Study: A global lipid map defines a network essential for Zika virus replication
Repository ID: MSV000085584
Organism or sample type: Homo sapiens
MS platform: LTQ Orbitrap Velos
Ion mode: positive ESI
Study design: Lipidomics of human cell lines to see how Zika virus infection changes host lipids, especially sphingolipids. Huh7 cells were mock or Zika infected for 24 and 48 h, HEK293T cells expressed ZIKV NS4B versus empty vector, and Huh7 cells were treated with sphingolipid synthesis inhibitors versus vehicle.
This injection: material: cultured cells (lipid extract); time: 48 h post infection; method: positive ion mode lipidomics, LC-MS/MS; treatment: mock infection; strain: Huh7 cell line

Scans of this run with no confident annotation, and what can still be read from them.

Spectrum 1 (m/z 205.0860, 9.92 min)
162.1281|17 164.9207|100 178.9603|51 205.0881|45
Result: Reads as inorganic or metal-containing ion. A better scan would help confirm this.

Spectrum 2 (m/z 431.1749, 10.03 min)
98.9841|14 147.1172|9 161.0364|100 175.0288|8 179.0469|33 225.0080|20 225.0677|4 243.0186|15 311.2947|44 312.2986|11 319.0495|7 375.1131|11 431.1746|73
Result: Ion formula probably C20H33O6P2+.
Chance of each structure for C20H32O6P2 [M+H]+: 0.18 COP1OCC2(CO1)COP(Oc1ccc(C(C)(C)C)cc1C(C)(C)C)OC2 (in silico) | 0.82 other
Peak formulas, by exact mass: 147.1172 = C11H15+ | 161.0364 = C6H10O3P+ | 175.0288 = C3H13O4P2+ | 225.0080 = C6H11O5P2+ | 225.0677 = C11H14O3P+ | 243.0186 = C6H13O6P2+ | 319.0495 = C12H17O6P2+ | 375.1131 = C16H25O6P2+ (C4H8 lost) | 431.1746 = C20H33O6P2+ precursor

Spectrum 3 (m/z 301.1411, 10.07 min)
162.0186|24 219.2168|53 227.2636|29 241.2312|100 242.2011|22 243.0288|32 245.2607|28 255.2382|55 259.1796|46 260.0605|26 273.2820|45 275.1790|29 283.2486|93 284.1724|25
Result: Ion formula C16H22NaO4+; adduct and structure open. Another ion of the same compound would help confirm this. Much of the strong signal is not assigned to this ion.

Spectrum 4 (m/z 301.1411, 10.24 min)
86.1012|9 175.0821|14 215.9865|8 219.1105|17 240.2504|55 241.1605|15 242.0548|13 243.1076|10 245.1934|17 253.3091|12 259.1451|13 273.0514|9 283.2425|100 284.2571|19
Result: Ion formula probably C16H22NaO4+. Another ion of the same compound would help confirm this. Much of the strong signal is not assigned to this ion.

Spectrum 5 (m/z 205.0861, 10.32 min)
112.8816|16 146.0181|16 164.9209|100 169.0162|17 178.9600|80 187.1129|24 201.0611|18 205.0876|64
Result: Reads as inorganic or metal-containing ion. A better scan would help confirm this.

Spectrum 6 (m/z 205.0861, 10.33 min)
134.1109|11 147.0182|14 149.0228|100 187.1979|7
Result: Ion formula probably C12H13O3+.
Chance of each structure for C12H14O4 [M+H-H2O]+: 0.10 Monobutyl phthalate, CCCCOC(=O)c1ccccc1C(=O)O | 0.90 other
Peak formulas, by exact mass: 149.0228 = C8H5O3+ (C4H8 lost)

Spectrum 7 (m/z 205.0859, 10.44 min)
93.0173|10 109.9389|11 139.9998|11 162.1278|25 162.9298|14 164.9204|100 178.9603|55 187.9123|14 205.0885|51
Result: Reads as inorganic or metal-containing ion.

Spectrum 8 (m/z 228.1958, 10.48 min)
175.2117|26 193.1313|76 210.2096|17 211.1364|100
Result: Ion formula C13H26NO2+; adduct and structure open. A better scan would help confirm this. Much of the strong signal is not assigned to this ion.

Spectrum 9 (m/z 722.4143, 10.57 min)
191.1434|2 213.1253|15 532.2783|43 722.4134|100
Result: Tentatively Antioxidant TH-1790, Cc1cc(C(C)(C)C)c(O)c(C)c1Cn1c(=O)n(Cc2c(C)cc(C(C)(C)C)c(O)c2C)c(=O)n(Cc2c(C)cc(C(C)(C)C)c(O)c2C)c1=O (C42H57N3O6, [M+Na]+). Class: Benzene and substituted derivatives.
Chance of each structure for C42H57N3O6 [M+Na]+: 0.57 Antioxidant TH-1790, Cc1cc(C(C)(C)C)c(O)c(C)c1Cn1c(=O)n(Cc2c(C)cc(C(C)(C)C)c(O)c2C)c(=O)n(Cc2c(C)cc(C(C)(C)C)c(O)c2C)c1=O | 0.04 CCc1cc(Cn2c(=O)n(Cc3cc(CC)c(O)c(C(C)(C)C)c3)c(=O)n(Cc3cc(CC)c(O)c(C(C)(C)C)c3)c2=O)cc(C(C)(C)C)c1O | 0.04 CC(C)c1cc(Cn2c(=O)n(Cc3cc(C(C)C)c(O)c(C(C)C)c3)c(=O)n(Cc3cc(C(C)C)c(O)c(C(C)C)c3)c2=O)cc(C(C)C)c1O | 0.35 other
Peak formulas, by exact mass: 191.1434 = C13H19O+ | 213.1253 = C13H18NaO+ | 722.4134 = C42H57N3NaO6+ precursor

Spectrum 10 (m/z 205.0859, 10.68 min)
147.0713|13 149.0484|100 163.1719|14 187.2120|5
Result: Reads as inorganic or metal-containing ion. A better scan would help confirm this.

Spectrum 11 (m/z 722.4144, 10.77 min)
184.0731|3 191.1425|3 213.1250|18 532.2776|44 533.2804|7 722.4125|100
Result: Tentatively Antioxidant TH-1790, Cc1cc(C(C)(C)C)c(O)c(C)c1Cn1c(=O)n(Cc2c(C)cc(C(C)(C)C)c(O)c2C)c(=O)n(Cc2c(C)cc(C(C)(C)C)c(O)c2C)c1=O (C42H57N3O6, [M+Na]+). Class: Benzene and substituted derivatives.
Chance of each structure for C42H57N3O6 [M+Na]+: 0.55 Antioxidant TH-1790, Cc1cc(C(C)(C)C)c(O)c(C)c1Cn1c(=O)n(Cc2c(C)cc(C(C)(C)C)c(O)c2C)c(=O)n(Cc2c(C)cc(C(C)(C)C)c(O)c2C)c1=O | 0.04 CCc1cc(Cn2c(=O)n(Cc3cc(CC)c(O)c(C(C)(C)C)c3)c(=O)n(Cc3cc(CC)c(O)c(C(C)(C)C)c3)c2=O)cc(C(C)(C)C)c1O | 0.04 CC(C)c1cc(Cn2c(=O)n(Cc3cc(C(C)C)c(O)c(C(C)C)c3)c(=O)n(Cc3cc(C(C)C)c(O)c(C(C)C)c3)c2=O)cc(C(C)C)c1O | 0.37 other
Peak formulas, by exact mass: 184.0731 = C10H11NNaO+ | 191.1425 = C13H19O+ | 213.1250 = C13H18NaO+ | 532.2776 = C29H39N3NaO5+ | 722.4125 = C42H57N3NaO6+ precursor

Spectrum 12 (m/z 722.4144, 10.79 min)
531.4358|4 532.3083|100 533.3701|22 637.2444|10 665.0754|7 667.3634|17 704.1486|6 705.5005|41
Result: Tentatively Antioxidant TH-1790, Cc1cc(C(C)(C)C)c(O)c(C)c1Cn1c(=O)n(Cc2c(C)cc(C(C)(C)C)c(O)c2C)c(=O)n(Cc2c(C)cc(C(C)(C)C)c(O)c2C)c1=O (C42H57N3O6, [M+Na]+). Class: Benzene and substituted derivatives. A better scan would help confirm this.
Chance of each structure for C42H57N3O6 [M+Na]+: 0.53 Antioxidant TH-1790, Cc1cc(C(C)(C)C)c(O)c(C)c1Cn1c(=O)n(Cc2c(C)cc(C(C)(C)C)c(O)c2C)c(=O)n(Cc2c(C)cc(C(C)(C)C)c(O)c2C)c1=O | 0.03 CCc1cc(Cn2c(=O)n(Cc3cc(CC)c(O)c(C(C)(C)C)c3)c(=O)n(Cc3cc(CC)c(O)c(C(C)(C)C)c3)c2=O)cc(C(C)(C)C)c1O | 0.03 CC(C)c1cc(Cn2c(=O)n(Cc3cc(C(C)C)c(O)c(C(C)C)c3)c(=O)n(Cc3cc(C(C)C)c(O)c(C(C)C)c3)c2=O)cc(C(C)C)c1O | 0.41 other
Peak formulas, by exact mass: 533.3701 = C32H50N2NaO3+

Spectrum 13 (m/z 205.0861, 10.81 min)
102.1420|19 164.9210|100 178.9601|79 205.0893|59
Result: Reads as inorganic or metal-containing ion. A better scan would help confirm this.

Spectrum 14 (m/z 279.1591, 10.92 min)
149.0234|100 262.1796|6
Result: Ion C16H23O4+, likely [M+H]+ of C16H22O4; structure open. Class: Benzene and substituted derivatives.
Chance of each structure for C16H22O4 [M+H]+: 0.18 Dibutyl phthalate, CCCCOC(=O)c1ccccc1C(=O)OCCCC | 0.07 Diisobutyl phthalate, CC(C)COC(=O)c1ccccc1C(=O)OCC(C)C | 0.06 Octyl hydrogen phthalate, CCCCCCCCOC(=O)c1ccccc1C(=O)O | 0.69 other
Peak formulas, by exact mass: 149.0234 = C8H5O3+

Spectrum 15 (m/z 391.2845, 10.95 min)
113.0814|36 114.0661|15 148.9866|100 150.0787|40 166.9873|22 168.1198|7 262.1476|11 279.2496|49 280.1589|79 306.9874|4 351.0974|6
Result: Ion formula probably C24H39O4+. A better scan would help confirm this. Much of the strong signal is not assigned to this ion.

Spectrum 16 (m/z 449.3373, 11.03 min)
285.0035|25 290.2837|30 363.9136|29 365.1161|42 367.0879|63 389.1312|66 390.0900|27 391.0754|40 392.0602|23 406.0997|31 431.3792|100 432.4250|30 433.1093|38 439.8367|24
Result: Ion formula probably C26H45N2O4+. A better scan would help confirm this. Much of the strong signal is not assigned to this ion.

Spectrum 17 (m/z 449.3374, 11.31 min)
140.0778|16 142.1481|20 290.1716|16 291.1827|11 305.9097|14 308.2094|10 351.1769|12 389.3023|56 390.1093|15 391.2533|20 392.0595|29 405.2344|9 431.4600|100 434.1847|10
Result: Ion formula probably C26H45N2O4+. A better scan would help confirm this. Much of the strong signal is not assigned to this ion.

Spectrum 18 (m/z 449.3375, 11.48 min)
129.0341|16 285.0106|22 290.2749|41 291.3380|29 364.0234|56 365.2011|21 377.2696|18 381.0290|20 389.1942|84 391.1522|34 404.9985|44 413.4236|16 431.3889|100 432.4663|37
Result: Ion formula probably C26H45N2O4+. A better scan would help confirm this. Much of the strong signal is not assigned to this ion.

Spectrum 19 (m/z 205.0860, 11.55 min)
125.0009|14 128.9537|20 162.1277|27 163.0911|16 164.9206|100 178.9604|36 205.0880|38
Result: Reads as inorganic or metal-containing ion. A better scan would help confirm this.

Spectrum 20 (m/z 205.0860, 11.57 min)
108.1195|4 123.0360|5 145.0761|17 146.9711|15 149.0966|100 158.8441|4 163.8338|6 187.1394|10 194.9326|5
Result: Reads as inorganic or metal-containing ion. A better scan would help confirm this.

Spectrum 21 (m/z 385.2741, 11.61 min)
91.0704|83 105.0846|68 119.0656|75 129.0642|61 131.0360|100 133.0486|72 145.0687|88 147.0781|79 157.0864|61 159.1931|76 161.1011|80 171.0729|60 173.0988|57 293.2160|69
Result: Ion formula C25H37O3+; adduct and structure open. A better scan would help confirm this. Much of the strong signal is not assigned to this ion.

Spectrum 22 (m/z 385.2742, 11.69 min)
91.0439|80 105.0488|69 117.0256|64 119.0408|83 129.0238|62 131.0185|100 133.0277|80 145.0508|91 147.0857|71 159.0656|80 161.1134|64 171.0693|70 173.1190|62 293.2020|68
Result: Ion formula C25H37O3+; adduct and structure open. A better scan would help confirm this. Much of the strong signal is not assigned to this ion.

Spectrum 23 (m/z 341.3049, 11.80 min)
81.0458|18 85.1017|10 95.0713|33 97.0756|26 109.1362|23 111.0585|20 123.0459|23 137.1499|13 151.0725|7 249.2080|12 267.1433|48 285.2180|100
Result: Ion formula C21H41O3+; adduct and structure open. A better scan would help confirm this. Much of the strong signal is not assigned to this ion.

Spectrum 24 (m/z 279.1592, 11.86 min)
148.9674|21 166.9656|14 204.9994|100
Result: Ion formula probably C16H23O4+. A better scan would help confirm this. Much of the strong signal is not assigned to this ion.

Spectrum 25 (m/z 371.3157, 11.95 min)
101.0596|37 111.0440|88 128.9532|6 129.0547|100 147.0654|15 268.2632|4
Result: Likely Di(2-ethylhexyl) adipate, CCCCC(CC)COC(=O)CCCCC(=O)OCC(CC)CCCC (C22H42O4, [M+H]+).
Chance of each structure for C22H42O4 [M+H]+: 0.76 Di(2-ethylhexyl) adipate, CCCCC(CC)COC(=O)CCCCC(=O)OCC(CC)CCCC | 0.07 Dioctyl adipate, CCCCCCCCOC(=O)CCCCC(=O)OCCCCCCCC | 0.17 other
Peak formulas, by exact mass: 101.0596 = C5H9O2+ | 111.0440 = C6H7O2+ | 129.0547 = C6H9O3+ | 147.0654 = C6H11O4+

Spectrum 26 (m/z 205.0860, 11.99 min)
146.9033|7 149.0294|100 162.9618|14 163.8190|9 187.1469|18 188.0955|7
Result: Reads as inorganic or metal-containing ion. A better scan would help confirm this.

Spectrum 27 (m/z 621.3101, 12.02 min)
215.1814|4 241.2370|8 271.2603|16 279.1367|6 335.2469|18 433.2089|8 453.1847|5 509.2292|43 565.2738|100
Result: Ion formula C33H51O7P2+; adduct and structure open. A better scan would help confirm this. Much of the strong signal is not assigned to this ion.

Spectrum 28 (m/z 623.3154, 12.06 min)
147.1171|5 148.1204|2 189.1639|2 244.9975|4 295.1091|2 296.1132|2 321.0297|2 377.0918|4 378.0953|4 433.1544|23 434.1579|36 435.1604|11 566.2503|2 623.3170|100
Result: Ion formula probably C33H51O7P2+. The selected precursor is its M+2 isotope peak.

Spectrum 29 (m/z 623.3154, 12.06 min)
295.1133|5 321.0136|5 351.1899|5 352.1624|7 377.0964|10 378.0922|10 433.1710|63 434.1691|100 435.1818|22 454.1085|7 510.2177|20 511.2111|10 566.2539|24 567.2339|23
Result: Ion formula probably C33H51O7P2+. The selected precursor is its M+2 isotope peak.
